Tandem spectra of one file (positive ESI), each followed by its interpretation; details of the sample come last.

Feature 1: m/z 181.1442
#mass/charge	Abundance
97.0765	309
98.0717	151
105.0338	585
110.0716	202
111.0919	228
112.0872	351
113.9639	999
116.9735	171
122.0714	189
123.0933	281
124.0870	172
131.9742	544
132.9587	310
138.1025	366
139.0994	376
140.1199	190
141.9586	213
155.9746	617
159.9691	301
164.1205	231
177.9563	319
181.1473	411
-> Mass differences fit C3H9N to 122.0714. Best ion formula, uncertain: C9H17N4+. This spectrum alone may not be enough to confirm it. Much of the strong signal is not assigned to this ion. It comes off at 537 s.

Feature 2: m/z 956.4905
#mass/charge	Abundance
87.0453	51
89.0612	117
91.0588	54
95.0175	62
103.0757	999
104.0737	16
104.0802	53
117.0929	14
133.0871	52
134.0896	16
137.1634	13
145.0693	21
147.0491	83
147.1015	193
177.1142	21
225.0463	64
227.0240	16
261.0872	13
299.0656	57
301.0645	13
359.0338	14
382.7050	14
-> Small ions: 133.0871 C6H13O3+, 103.0757 C5H11O2+. Formula: undetermined. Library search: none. It comes off at 582 s.

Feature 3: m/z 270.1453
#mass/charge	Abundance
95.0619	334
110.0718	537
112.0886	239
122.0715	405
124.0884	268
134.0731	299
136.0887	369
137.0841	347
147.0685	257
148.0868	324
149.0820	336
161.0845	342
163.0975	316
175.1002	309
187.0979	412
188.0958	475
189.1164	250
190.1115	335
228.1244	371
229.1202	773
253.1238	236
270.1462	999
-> Mass differences fit C6H10O4 to 124.0884. Small ions: 148.0868 C8H10N3+, 122.0715 C6H8N3+. Formula candidates: C12H20N3O4+ (95% of fragment height). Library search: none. It comes off at 584 s.

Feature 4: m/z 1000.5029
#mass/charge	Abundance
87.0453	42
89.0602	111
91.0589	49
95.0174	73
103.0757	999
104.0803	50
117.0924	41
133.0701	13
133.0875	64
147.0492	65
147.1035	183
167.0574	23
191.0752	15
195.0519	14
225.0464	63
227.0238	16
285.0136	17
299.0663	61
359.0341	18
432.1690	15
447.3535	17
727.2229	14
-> Small ions: 103.0757 C5H11O2+, 89.0602 C4H9O2+. Formula: undetermined. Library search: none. It comes off at 592 s.

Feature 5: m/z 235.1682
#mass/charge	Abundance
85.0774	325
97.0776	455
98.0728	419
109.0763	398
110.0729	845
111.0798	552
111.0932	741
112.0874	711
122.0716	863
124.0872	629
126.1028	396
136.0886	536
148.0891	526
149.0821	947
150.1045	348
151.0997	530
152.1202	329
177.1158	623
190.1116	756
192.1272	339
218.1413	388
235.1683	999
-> Mass differences fit C2H7N to 190.1116. Small ions: 126.1028 C6H12N3+, 124.0872 C6H10N3+, 122.0716 C6H8N3+. Formula: undetermined. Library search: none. It comes off at 603 s.

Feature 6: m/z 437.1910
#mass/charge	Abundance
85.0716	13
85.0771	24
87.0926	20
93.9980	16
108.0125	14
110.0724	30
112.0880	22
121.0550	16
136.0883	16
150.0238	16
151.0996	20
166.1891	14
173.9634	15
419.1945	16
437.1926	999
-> Best ion formula, uncertain: C24H30NaO6+. A better scan would help confirm this. It comes off at 638 s.

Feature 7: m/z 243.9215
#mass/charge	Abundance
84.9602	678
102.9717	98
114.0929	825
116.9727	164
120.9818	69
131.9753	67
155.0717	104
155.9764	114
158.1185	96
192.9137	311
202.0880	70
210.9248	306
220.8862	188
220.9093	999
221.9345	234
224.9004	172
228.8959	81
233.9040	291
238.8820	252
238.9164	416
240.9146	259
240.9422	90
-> Likely inorganic or metal-containing ion. Confidence 0.80. It comes off at 668 s.

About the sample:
Species: Homo sapiens
Acquired on: Q Exactive
Study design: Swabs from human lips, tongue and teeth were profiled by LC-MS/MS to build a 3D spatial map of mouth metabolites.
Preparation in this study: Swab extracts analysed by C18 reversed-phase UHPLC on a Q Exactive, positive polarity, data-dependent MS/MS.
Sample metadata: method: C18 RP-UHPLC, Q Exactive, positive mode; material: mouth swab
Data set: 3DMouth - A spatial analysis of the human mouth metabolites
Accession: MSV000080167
